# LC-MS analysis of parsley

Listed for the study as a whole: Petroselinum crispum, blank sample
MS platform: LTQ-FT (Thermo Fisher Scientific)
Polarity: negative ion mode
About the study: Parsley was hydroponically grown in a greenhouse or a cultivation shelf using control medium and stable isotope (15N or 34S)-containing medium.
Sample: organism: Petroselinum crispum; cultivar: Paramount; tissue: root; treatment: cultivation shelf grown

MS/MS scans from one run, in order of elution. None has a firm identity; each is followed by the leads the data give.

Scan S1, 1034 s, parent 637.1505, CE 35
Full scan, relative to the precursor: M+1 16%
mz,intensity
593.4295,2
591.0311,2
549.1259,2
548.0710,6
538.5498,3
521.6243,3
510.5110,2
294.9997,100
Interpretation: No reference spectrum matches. Candidate ion formulas, none certain: C27H29N2O16- (60% of fragment height).

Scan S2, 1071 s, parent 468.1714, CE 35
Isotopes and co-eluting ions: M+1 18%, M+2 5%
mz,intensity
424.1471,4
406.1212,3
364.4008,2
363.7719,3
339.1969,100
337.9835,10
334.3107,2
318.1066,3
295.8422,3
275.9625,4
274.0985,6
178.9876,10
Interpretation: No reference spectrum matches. No formula scored well.

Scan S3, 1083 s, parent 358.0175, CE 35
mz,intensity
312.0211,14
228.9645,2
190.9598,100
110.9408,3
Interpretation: Reads as inorganic or metal-containing ion.
